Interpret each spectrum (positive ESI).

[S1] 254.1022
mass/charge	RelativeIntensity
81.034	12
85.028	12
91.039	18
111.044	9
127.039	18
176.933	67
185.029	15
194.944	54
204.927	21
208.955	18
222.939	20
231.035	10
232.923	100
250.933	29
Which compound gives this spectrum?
Best ion formula, uncertain: C12H16NO5+. The call may need more than this one scan. Some main peaks are unassigned, so the spectrum may be mixed. Observed at 0.2 min.

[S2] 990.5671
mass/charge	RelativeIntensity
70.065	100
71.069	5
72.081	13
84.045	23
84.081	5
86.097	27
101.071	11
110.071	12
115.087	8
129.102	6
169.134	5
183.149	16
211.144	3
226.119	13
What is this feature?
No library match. Formula: undetermined. By mass alone: 169.134 C9H17N2O+, 129.102 C6H13N2O+, 115.087 C5H11N2O+, 110.071 C5H8N3+, 101.071 C4H9N2O+, 86.097 C5H12N+, 84.045 C4H6NO+, 72.081 C4H10N+, 70.065 C4H8N+. Possible markers: 86.097 (leucine or isoleucine immonium), 84.045 (glutamate or glutamine fragment), 70.065 (proline immonium). Observed at 4.2 min.

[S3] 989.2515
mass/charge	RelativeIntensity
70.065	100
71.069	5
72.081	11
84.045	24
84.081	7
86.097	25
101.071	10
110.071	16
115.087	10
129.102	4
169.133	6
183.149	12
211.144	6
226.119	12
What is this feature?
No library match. Formula: undetermined. By mass alone: 169.133 C9H17N2O+, 115.087 C5H11N2O+, 110.071 C5H8N3+, 101.071 C4H9N2O+, 86.097 C5H12N+, 84.081 C5H10N+, 84.045 C4H6NO+, 72.081 C4H10N+, 70.065 C4H8N+. Possible markers: 110.071 (histidine immonium), 86.097 (leucine or isoleucine immonium), 84.045 (glutamate or glutamine fragment). Observed at 4.3 min.

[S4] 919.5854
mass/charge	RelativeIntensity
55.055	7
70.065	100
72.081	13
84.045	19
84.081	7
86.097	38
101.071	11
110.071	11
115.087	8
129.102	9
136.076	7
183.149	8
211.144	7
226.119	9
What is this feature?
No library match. Formula: undetermined. By mass alone: 136.076 C8H10NO+, 129.102 C6H13N2O+, 115.087 C5H11N2O+, 110.071 C5H8N3+, 101.071 C4H9N2O+, 86.097 C5H12N+, 84.081 C5H10N+, 84.045 C4H6NO+, 72.081 C4H10N+, 70.065 C4H8N+. Possible markers: 86.097 (leucine or isoleucine immonium), 84.045 (glutamate or glutamine fragment), 70.065 (proline immonium). Observed at 4.6 min.

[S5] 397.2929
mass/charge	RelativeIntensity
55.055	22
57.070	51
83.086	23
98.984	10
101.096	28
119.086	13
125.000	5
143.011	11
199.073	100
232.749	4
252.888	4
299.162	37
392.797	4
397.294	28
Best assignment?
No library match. Formula: undetermined. By mass alone: 119.086 C9H11+, 101.096 C6H13O+, 83.086 C6H11+, 57.070 C4H9+. Observed at 5.4 min.

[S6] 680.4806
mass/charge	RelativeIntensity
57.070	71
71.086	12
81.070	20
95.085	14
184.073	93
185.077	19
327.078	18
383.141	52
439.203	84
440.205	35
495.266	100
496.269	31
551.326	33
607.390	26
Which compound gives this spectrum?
Best ion formula, uncertain: C42H67NO4P+. Observed at 6.7 min.
Assigned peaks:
57.070 C4H9+
71.086 C5H11+
81.070 C6H9+
95.085 C7H11+
184.073 C5H15NO4P+
327.078 C18H16O4P+
383.141 C22H24O4P+
439.203 C26H32O4P+
495.266 C30H40O4P+ loss of C12H27N
607.390 C38H56O4P+ loss of C4H11N

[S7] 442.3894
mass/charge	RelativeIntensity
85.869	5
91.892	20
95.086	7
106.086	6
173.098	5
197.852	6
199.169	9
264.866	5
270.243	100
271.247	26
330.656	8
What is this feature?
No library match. Ranked ion formulas (unconfirmed): C26H52NO4+ 0.43. By mass alone: 106.086 C4H12NO2+, 95.086 C7H11+. Observed at 7.1 min.

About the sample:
Sample origin: Homo sapiens
Mass spectrometer: Q Exactive
This injection: material: human milk
